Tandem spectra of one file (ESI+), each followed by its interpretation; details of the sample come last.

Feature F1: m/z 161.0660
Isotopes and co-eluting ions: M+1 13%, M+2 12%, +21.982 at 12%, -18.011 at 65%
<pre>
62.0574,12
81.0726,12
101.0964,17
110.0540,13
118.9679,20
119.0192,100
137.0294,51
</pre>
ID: Likely magnesium adduct ion: MgC5H13O4+. This scan alone may not settle the call. RT 3.3 min.

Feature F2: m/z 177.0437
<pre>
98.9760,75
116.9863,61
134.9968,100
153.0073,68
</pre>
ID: Likely calcium adduct ion: CaC5H13O4+. The spectrum may be mixed. RT 3.3 min.

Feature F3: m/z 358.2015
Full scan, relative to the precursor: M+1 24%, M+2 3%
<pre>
74.0611,5
91.1056,5
135.0807,19 [C9H11O+]
161.0960,18 [C11H13O+]
184.1058,5
191.1067,100 [C12H15O2+ from *C(C)(C)c1ccc(OCC2CO2)cc1]
255.0306,5
299.0608,7
300.0627,19
358.1969,7
</pre>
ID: [M+NH4]+ of C21H24O4, probably Bisphenol A diglycidyl ether, CC(C)(c1ccc(OCC2CO2)cc1)c1ccc(OCC2CO2)cc1. Likely class: Benzene and substituted derivatives. RT 3.4 min.
Chance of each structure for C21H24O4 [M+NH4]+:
Bisphenol A diglycidyl ether, CC(C)(c1ccc(OCC2CO2)cc1)c1ccc(OCC2CO2)cc1, p=87%
none of these, p=13%

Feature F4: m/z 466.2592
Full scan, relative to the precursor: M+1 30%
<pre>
103.8956,14
135.0809,28 [C9H11O+]
191.1070,100 [C12H15O2+]
204.8625,14
209.1170,31 [C12H17O3+]
357.9992,15
425.7498,15
</pre>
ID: Ion C28H36NO5+, likely [M+NH4]+ of C28H32O5; structure open. Likely class: Benzene and substituted derivatives. RT 3.4 min.
Chance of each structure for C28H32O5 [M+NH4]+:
CC(C)(c1ccc(OCC(O)COCc2ccccc2)cc1)c1ccc(OCC2CO2)cc1 (in silico), p=19%
none of these, p=81%

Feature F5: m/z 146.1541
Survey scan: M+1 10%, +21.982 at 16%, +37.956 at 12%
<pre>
58.0660,25 [C3H8N+]
84.0814,13 [C5H10N+]
86.0970,43 [C5H12N+]
104.1071,42 [C5H14NO+]
110.0973,12
128.1072,24
146.1541,100 [C8H20NO+ (precursor)]
</pre>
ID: Ion C8H20NO+, likely [M+H]+ of C8H19NO; structure open. RT 3.3 min.

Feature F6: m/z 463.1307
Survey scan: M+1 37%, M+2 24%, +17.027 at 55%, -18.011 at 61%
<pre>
73.0476,36
91.0579,82 [C4H11S+]
163.1455,10
167.0557,36
223.0635,91
225.0432,51
285.0100,14
292.0837,12 [C12H16F2NO3S+]
299.0619,100 [C16H13NO3S+•]
355.0681,16
359.0280,33
</pre>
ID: Ion formula probably C23H22F3N2O3S+. Likely class: Organooxygen compounds. RT 3.3 min.

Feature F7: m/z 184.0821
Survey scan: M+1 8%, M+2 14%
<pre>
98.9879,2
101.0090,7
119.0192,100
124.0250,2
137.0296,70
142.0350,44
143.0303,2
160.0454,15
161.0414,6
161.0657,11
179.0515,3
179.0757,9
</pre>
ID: Likely magnesium adduct ion: MgC7H14NO3+. RT 3.4 min.

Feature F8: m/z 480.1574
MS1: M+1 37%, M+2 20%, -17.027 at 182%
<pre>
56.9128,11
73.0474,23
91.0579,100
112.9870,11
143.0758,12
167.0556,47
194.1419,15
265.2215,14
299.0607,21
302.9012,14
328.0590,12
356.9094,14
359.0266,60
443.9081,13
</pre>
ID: Likely siloxane background ion. RT 3.3 min.

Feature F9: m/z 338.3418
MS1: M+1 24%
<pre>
55.0552,13 [C4H7+]
57.0706,15 [C4H9+]
69.0706,23 [C5H9+]
71.0864,17 [C5H11+]
81.0705,21 [C6H9+]
83.0863,27 [C6H11+]
95.0861,22 [C7H11+]
97.1017,40 [C7H13+]
103.9659,10
109.1016,17 [C8H13+]
111.1173,14 [C8H15+]
121.1017,14 [C9H13+]
125.0951,10
135.1156,11
149.1331,11 [C11H17+]
234.0550,9
240.2932,10
246.0518,9
299.0611,100
303.3062,24 [C22H39+]
321.3174,22 [C22H41O+]
338.3419,51 [C22H44NO+ (precursor)]
</pre>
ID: The ion is C22H44NO+. Likely class: Fatty Acyls. RT 3.4 min.

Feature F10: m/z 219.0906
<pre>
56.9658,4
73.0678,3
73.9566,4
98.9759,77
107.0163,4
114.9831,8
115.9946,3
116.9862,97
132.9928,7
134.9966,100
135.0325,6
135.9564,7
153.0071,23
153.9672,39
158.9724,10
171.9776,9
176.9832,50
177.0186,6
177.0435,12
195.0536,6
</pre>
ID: Likely calcium adduct ion: CaC8H19O4+. The spectrum may be mixed. RT 3.4 min.

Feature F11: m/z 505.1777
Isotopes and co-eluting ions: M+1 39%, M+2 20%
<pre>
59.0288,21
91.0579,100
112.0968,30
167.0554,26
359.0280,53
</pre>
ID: Likely siloxane background ion. This scan alone may not settle the call. RT 3.3 min.

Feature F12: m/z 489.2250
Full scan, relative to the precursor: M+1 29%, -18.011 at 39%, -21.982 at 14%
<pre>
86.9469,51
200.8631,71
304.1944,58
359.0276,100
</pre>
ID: The ion is C28H34NaO6+. Another ion of the same compound would help confirm this. Some main peaks are unassigned, so the spectrum may be mixed. RT 3.3 min.

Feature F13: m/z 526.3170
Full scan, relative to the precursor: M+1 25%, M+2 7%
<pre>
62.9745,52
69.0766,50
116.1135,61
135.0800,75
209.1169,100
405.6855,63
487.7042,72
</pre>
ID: Ion formula probably C31H44NO6+. This scan alone may not settle the call. Some main peaks are unassigned, so the spectrum may be mixed. RT 3.3 min.

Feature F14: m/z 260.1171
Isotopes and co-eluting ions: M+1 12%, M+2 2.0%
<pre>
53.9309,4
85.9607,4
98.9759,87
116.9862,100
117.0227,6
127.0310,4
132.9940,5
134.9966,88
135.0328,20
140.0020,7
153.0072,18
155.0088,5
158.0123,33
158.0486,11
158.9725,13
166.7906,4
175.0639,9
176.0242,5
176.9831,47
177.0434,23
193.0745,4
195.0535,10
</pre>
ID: Likely calcium adduct ion: CaC10H22NO4+. RT 3.3 min.

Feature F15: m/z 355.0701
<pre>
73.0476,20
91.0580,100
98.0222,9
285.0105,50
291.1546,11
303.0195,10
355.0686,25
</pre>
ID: Likely siloxane background ion. RT 3.4 min.

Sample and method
Source: Homo sapiens
Instrument: Thermo Scientific Q Exactive Orbitrap
Study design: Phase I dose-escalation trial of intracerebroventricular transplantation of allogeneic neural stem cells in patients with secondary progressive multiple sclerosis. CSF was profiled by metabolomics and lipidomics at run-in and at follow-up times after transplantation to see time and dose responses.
Material: cerebrospinal fluid
Method: lipidomics positive mode
Treatment: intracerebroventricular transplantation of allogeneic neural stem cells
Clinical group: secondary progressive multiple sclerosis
Time: 1 month after transplantation
Title: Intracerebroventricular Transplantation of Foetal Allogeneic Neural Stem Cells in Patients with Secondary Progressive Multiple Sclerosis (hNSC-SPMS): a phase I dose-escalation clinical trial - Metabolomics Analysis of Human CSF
